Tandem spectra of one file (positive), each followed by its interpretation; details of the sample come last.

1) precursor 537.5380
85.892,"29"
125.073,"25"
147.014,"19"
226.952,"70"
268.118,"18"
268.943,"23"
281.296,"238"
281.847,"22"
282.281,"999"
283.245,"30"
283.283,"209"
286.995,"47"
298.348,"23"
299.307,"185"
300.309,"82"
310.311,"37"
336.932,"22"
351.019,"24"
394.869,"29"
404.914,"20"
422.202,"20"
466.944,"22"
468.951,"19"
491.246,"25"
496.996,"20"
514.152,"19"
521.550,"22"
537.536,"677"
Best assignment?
C34H69N2O2+; most likely C34H68N2O2 as [M+H]+. No structure assigned. This scan alone may not settle the call. RT = 10.4 min.
Peaks:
  m/z 281.296 C18H37N2+
  m/z 282.281 C18H36NO+
  m/z 299.307 C18H39N2O+
  m/z 537.536 precursor
Structure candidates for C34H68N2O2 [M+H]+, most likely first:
  0.24 N-[2-(hexadecanoylamino)ethyl]hexadecanamide, CCCCCCCCCCCCCCCC(=O)NCCNC(=O)CCCCCCCCCCCCCCC
  0.04 2-hexyl-N-[2-(2-hexyldecanoylamino)ethyl]decanamide, CCCCCCCCC(CCCCCC)C(=O)NCCNC(=O)C(CCCCCC)CCCCCCCC
  0.72 something else

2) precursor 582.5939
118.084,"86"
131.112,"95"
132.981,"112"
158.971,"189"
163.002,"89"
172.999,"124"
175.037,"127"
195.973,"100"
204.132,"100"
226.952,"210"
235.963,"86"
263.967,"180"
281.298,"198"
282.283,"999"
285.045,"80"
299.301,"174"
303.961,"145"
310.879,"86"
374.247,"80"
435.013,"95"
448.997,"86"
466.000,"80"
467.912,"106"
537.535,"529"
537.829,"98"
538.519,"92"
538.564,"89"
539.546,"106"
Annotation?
Tentatively N-[2-(hexadecanoylamino)ethyl]octadecanamide, CCCCCCCCCCCCCCCCCC(=O)NCCNC(=O)CCCCCCCCCCCCCCC or a related isomer (C36H72N2O2, [M+NH4]+). This scan alone may not settle the call. RT = 10.4 min.
Peaks:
  m/z 281.298 C18H37N2+
  m/z 282.283 C18H36NO+
  m/z 537.535 C34H69N2O2+
  m/z 538.564 C35H72NO2+
Structure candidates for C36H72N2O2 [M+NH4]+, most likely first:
  0.69 N-[2-(hexadecanoylamino)ethyl]octadecanamide, CCCCCCCCCCCCCCCCCC(=O)NCCNC(=O)CCCCCCCCCCCCCCC
  0.31 something else

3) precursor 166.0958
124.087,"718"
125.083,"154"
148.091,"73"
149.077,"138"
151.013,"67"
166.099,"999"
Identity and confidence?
C8H12N3O+; most likely C8H11N3O as [M+H]+. No structure assigned. RT = 10.3 min.
Peaks:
  m/z 124.087 C6H10N3+
  m/z 166.099 precursor

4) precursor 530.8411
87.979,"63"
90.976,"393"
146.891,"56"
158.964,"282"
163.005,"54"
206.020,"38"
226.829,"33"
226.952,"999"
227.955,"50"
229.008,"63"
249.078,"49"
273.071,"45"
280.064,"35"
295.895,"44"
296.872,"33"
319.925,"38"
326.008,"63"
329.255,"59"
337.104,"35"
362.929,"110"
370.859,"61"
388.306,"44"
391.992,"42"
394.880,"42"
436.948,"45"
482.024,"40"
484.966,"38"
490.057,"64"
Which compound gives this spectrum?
Likely inorganic or metal-containing ion. RT = 10.2 min

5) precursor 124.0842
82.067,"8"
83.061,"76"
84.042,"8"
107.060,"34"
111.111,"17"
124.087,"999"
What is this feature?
Tentative formulas, best first: C4H11N3Na+, score 0.09. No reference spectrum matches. RT = 10.2 min

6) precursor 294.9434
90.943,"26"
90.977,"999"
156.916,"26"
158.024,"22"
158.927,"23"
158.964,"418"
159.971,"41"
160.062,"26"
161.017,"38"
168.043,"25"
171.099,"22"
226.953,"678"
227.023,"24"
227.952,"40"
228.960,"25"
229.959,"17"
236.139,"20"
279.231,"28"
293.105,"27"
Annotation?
Likely inorganic or metal-containing ion. RT = 10.4 min

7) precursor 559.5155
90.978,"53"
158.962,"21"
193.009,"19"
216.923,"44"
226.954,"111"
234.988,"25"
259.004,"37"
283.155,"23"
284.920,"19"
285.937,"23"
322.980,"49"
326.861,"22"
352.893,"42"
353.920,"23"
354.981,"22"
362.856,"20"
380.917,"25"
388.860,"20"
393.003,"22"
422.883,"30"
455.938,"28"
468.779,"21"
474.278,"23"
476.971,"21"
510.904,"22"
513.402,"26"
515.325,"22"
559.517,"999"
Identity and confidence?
Tentative composition C34H68N2NaO2+. Another ion of the same compound would help confirm this. RT = 10.3 min

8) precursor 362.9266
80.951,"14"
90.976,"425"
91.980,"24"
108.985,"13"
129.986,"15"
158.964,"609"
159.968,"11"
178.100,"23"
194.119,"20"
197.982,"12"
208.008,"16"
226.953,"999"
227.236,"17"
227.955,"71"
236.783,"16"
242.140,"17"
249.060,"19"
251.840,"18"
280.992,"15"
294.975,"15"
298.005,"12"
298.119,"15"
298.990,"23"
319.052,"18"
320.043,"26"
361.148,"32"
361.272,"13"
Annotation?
Likely inorganic or metal-containing ion. RT = 10.2 min

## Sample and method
Organism or sample type: Homo sapiens
Instrument: impact
Material: feces
Time: day 12
Method: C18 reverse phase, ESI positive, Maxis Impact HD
Clinical group: healthy
Extract: ethanol-water (9:1)
Project: Malawi Legume Study
Keywords: Stool, metabolomics
